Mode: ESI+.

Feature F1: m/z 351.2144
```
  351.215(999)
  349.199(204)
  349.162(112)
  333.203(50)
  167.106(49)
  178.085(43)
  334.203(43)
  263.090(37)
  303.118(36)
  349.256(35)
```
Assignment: Best ion formula, uncertain: C18H32NaO5+. This scan alone may not settle the call. Observed at 203 s.

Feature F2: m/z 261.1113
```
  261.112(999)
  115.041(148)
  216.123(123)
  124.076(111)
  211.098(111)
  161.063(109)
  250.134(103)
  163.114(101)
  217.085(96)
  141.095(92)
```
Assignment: Best ion formula, uncertain: C13H18NaO4+. Another ion of the same compound would help confirm this. Observed at 203 s.

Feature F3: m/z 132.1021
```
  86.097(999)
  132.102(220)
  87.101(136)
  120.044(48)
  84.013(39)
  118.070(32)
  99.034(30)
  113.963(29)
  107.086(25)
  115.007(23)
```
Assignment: Tentatively Leucine, CC(C)CC(N)C(=O)O or a related isomer (C6H13NO2, [M+H]+). Likely class: Carboxylic acids and derivatives. This scan alone may not settle the call. Observed at 198 s.
Assigned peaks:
86.097: C5H12N+ (CH2O2 lost)
132.102: precursor
Structure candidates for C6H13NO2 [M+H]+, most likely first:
Leucine, CC(C)CC(N)C(=O)O (0.54)
Isoleucine, CCC(C)C(N)C(=O)O (0.07)
other (0.39)

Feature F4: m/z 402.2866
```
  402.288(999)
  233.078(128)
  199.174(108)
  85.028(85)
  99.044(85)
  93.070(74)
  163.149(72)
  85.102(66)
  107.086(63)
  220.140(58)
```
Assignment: Best ion formula, uncertain: C21H40NO6+. This scan alone may not settle the call. Observed at 206 s.

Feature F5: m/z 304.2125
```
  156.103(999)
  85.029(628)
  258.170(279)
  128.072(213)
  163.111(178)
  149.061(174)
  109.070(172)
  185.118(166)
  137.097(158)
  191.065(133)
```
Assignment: Best ion formula, uncertain: C15H30NO5+. This scan alone may not settle the call. Observed at 199 s.
Assigned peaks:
85.029: C4H5O2+
128.072: C6H10NO2+
137.097: C9H13O+
149.061: C9H9O2+
156.103: C8H14NO2+
185.118: C10H17O3+
258.170: C13H24NO4+ (C2H6O lost)

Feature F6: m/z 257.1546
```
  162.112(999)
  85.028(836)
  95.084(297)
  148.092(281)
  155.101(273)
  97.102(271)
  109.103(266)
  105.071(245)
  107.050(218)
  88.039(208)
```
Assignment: Best ion formula, uncertain: C17H21O2+. This scan alone may not settle the call. Much of the strong signal is not assigned to this ion. Observed at 204 s.

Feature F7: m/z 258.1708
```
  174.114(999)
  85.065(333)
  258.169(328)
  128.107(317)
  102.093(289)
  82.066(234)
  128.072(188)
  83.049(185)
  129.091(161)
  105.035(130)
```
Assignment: Best ion formula, uncertain: C13H24NO4+. Observed at 197 s.
Assigned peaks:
82.066: C5H8N+
83.049: C5H7O+
85.065: C5H9O+
105.035: C7H5O+
128.072: C6H10NO2+
128.107: C7H14NO+
129.091: C7H13O2+
174.114: C8H16NO3+ (C5H8O lost)
258.169: precursor
Structure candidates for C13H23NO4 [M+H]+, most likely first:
CC(OCC1CCCO1)C(=O)N1CCCC1CO (0.12)
other (0.88)

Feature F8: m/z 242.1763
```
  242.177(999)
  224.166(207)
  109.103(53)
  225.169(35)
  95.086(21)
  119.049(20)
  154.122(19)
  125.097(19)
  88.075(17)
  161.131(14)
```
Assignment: The ion is C13H24NO3+. This scan alone may not settle the call. Observed at 201 s.

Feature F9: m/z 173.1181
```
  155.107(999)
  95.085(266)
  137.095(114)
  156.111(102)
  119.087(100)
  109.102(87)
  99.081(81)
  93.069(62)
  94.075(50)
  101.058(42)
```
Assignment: Likely formula C9H16O3 ([M+H]+, ion C9H17O3+). This scan alone may not settle the call. Observed at 204 s.
Assigned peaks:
99.081: C6H11O+ (C3H6O2 lost)
109.102: C8H13+ (CH2O2 + H2O lost)
119.087: C9H11+ (3 H2O lost)
155.107: C9H15O2+ (H2O lost)

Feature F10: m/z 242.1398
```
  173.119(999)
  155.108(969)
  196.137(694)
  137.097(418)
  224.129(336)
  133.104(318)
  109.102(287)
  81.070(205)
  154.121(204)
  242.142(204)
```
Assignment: The ion is C12H20NO4+. Observed at 205 s.

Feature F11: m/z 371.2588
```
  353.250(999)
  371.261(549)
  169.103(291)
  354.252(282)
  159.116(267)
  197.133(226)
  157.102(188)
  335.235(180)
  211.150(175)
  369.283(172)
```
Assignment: Best ion formula, uncertain: C24H35O3+. Observed at 202 s.

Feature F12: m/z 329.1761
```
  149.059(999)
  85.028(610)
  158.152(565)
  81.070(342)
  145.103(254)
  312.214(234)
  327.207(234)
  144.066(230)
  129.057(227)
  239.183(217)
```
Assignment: Best ion formula, uncertain: C20H25O4+. Much of the strong signal is not assigned to this ion. Observed at 200 s.

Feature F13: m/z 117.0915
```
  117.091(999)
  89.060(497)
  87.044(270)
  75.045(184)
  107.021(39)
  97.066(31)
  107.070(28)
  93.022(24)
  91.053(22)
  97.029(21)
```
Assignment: Likely formula C6H12O2 ([M+H]+, ion C6H13O2+). This scan alone may not settle the call. Observed at 196 s.
Assigned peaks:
75.045: C3H7O2+ (C3H6 lost)
87.044: C4H7O2+ (C2H6 lost)
89.060: C4H9O2+ (C2H4 lost)
117.091: precursor
Structure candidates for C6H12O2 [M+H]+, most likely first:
2-Methylvaleric Acid, CCCC(C)C(=O)O (0.14)
2-ethylbutyric acid, CCC(CC)C(=O)O (0.12)
hexanoate, CCCCCC(=O)O (0.10)
2,2-dimethylbutyric acid, CCC(C)(C)C(=O)O (0.09)
Butyl acetate, CCCCOC(C)=O (0.08)
other (0.47)

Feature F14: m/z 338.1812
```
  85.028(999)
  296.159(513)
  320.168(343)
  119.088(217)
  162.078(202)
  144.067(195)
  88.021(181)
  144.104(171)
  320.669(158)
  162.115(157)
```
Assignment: Low-mass fragments fit 162.078 C7H8N5+, 85.028 C4H5O2+. Observed at 200 s.

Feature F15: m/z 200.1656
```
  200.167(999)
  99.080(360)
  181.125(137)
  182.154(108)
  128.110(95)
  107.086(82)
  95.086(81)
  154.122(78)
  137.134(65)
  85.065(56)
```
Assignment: Mass differences fit H2O to 182.154. Low-mass fragments fit 95.086 C7H11+. Observed at 196 s.

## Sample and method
Organism: Homo sapiens
Mass spectrometer: maXis
Material: stool
Extract: 90% ethanol
Treatment: antibiotic use: <1 month
Clinical group: rotavirus vaccine responder
Cesarean delivery: No
Data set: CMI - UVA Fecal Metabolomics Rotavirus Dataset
